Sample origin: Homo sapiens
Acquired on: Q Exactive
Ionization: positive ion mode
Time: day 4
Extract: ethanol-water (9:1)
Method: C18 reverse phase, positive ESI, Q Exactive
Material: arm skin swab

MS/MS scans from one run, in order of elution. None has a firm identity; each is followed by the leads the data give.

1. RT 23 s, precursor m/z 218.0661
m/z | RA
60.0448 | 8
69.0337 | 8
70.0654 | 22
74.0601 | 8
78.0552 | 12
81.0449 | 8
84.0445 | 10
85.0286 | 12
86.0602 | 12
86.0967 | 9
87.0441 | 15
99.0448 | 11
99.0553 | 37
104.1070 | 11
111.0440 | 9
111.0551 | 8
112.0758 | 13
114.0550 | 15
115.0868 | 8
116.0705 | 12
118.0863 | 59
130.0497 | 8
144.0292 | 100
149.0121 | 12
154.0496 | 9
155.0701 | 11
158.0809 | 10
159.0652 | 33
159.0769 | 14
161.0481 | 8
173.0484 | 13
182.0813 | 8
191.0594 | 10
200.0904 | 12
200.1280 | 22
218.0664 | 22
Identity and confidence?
Ion formula probably C8H12NO6+. (p = 0.59).
Fragment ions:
- 60.0448 = C2H6NO+
- 69.0337 = C4H5O+
- 70.0654 = C4H8N+
- 74.0601 = C3H8NO+
- 78.0552 = C2H8NO2+
- 84.0445 = C4H6NO+
- 85.0286 = C4H5O2+
- 86.0602 = C4H8NO+
- 86.0967 = C5H12N+
- 87.0441 = C4H7O2+
- 99.0448 = C5H7O2+
- 111.0440 = C6H7O2+
- 112.0758 = C6H10NO+
- 114.0550 = C5H8NO2+
- 116.0705 = C5H10NO2+
- 118.0863 = C5H12NO2+ (loss of C3O4)
- 130.0497 = C5H8NO3+ (loss of C3H4O3)
- 144.0292 = C5H6NO4+ (loss of C3H6O2)
- 154.0496 = C7H8NO3+ (loss of CH2O2 + H2O)
- 159.0652 = C7H11O4+ (loss of CHNO2)
- 218.0664 = C8H12NO6+ (precursor)

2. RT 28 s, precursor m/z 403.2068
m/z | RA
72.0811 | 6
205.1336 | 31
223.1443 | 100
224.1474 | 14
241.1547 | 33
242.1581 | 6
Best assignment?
Ion formula probably C18H31N2O8+. Another ion of the same compound would help confirm this. (p = 0.73).
Fragment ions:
- 72.0811 = C4H10N+
- 205.1336 = C12H17N2O+
- 223.1443 = C12H19N2O2+
- 241.1547 = C12H21N2O3+

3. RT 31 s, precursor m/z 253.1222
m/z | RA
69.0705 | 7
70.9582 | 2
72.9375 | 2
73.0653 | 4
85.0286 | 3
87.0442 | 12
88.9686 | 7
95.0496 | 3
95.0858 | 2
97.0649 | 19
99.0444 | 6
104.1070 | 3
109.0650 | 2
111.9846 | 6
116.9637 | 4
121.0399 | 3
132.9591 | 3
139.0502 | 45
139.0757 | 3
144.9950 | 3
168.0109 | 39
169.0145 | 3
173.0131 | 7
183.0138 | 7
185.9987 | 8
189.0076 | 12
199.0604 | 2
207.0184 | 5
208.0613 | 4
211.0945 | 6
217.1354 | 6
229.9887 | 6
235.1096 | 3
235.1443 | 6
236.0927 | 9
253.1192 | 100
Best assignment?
By mass alone: 104.1070 C5H14NO+, 87.0442 C4H7O2+, 73.0653 C4H9O+, 69.0705 C5H9+.

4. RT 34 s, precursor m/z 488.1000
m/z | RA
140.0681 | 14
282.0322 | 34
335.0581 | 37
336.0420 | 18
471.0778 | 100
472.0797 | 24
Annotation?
Ranked ion formulas (unconfirmed): C17H23NNaO14+ (84% of fragment height).

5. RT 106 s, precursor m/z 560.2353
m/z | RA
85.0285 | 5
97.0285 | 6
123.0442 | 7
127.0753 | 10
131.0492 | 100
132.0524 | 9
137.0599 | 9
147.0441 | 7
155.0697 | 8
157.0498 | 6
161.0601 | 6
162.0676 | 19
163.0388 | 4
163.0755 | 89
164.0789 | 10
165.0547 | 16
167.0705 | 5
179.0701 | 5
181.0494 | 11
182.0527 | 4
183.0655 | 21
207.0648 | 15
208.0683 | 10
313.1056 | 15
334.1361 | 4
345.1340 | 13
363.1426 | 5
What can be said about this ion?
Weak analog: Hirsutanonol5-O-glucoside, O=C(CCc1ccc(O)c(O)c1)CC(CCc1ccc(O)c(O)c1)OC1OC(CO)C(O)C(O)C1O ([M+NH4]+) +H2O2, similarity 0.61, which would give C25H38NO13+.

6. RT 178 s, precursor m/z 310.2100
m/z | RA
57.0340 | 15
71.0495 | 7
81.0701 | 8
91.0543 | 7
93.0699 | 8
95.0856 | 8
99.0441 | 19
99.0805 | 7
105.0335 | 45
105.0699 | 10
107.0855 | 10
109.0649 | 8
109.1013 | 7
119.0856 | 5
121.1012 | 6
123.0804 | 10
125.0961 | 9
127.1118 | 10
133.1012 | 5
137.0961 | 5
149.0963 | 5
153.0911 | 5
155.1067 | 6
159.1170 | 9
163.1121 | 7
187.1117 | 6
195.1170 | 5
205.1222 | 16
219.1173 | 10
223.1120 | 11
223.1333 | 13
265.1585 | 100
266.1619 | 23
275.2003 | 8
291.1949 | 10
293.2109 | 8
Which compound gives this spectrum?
By mass alone: 109.1013 C8H13+, 107.0855 C8H11+, 105.0699 C8H9+, 95.0856 C7H11+, 93.0699 C7H9+, 91.0543 C7H7+, 81.0701 C6H9+, 57.0340 C3H5O+.

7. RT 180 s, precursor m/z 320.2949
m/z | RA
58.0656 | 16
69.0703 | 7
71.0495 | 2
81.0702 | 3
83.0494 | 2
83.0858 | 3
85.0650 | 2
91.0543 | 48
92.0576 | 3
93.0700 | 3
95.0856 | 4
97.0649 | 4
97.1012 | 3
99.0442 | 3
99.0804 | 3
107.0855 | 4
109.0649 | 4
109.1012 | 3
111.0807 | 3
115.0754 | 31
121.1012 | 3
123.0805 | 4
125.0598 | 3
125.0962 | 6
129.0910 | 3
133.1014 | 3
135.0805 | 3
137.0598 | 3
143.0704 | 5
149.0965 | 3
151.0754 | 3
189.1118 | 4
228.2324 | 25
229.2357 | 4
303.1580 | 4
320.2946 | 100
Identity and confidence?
C21H38NO+; most likely C21H38NO as [M]+. No structure assigned. Likely class: Benzene and substituted derivatives. (p = 0.88).
Candidates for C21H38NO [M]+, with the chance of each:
- benzyl-(12-hydroxydodecyl)-dimethylazanium, C[N+](C)(CCCCCCCCCCCCO)Cc1ccccc1: 0.30
- benzyl-(2-hydroxydodecyl)-dimethylazanium, CCCCCCCCCCC(O)C[N+](C)(C)Cc1ccccc1: 0.11
- not listed: 0.59
Fragment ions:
- 58.0656 = C3H8N+
- 69.0703 = C5H9+
- 71.0495 = C4H7O+
- 81.0702 = C6H9+
- 83.0494 = C5H7O+
- 83.0858 = C6H11+
- 85.0650 = C5H9O+
- 91.0543 = C7H7+
- 93.0700 = C7H9+
- 95.0856 = C7H11+
- 97.0649 = C6H9O+
- 97.1012 = C7H13+
- 99.0804 = C6H11O+
- 107.0855 = C8H11+
- 109.0649 = C7H9O+
- 109.1012 = C8H13+
- 111.0807 = C7H11O+
- 121.1012 = C9H13+
- 123.0805 = C8H11O+
- 125.0962 = C8H13O+
- 133.1014 = C10H13+
- 135.0805 = C9H11O+
- 149.0965 = C10H13O+
- 228.2324 = C14H30NO+ (loss of C7H8)
- 320.2946 = C21H38NO+ (precursor)

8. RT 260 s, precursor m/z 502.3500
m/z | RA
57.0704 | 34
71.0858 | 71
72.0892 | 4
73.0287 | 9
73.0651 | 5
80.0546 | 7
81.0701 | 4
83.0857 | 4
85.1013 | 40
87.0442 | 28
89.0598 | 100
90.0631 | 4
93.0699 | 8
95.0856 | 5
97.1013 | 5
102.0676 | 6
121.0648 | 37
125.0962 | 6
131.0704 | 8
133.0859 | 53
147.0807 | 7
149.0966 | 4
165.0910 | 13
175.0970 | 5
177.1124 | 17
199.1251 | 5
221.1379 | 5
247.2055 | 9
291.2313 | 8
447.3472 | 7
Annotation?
By mass alone: 97.1013 C7H13+, 93.0699 C7H9+, 89.0598 C4H9O2+, 87.0442 C4H7O2+, 85.1013 C6H13+, 73.0287 C3H5O2+, 71.0858 C5H11+, 57.0704 C4H9+.

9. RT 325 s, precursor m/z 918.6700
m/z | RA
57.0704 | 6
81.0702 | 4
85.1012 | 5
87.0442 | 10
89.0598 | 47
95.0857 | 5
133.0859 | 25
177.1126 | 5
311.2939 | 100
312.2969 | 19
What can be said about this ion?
Likely CCCCCCCCCCCCCCCCCC(=O)OCCOCCOCCOCCOCCOCCOCCOCCOCCOCCOCCOCCOCCOCCO or a close isomer (C46H92O16, [M+NH4]+). (p = 0.70).
Candidates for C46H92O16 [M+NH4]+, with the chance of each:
- CCCCCCCCCCCCCCCCCC(=O)OCCOCCOCCOCCOCCOCCOCCOCCOCCOCCOCCOCCOCCOCCO: 0.70
- not listed: 0.30
Fragment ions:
- 57.0704 = C4H9+
- 81.0702 = C6H9+
- 85.1012 = C6H13+
- 87.0442 = C4H7O2+
- 89.0598 = C4H9O2+
- 95.0857 = C7H11+
- 133.0859 = C6H13O3+
- 177.1126 = C8H17O4+
- 311.2939 = C20H39O2+

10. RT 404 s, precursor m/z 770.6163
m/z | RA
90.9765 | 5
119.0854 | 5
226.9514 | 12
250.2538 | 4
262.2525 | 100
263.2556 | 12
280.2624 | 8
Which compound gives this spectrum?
Probably HexCer 38:2;O3, C44H83NO9, as [M+H]+. This scan alone may not settle the call. (p = 0.88).
Fragment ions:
- 119.0854 = C9H11+
- 250.2538 = C17H32N+
- 262.2525 = C18H32N+
- 280.2624 = C18H34NO+

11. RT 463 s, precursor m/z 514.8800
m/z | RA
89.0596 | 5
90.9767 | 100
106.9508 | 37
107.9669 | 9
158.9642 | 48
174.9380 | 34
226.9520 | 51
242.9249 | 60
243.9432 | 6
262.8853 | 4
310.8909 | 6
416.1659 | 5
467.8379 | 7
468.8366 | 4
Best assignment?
Likely inorganic or metal-containing ion. (p = 0.80)
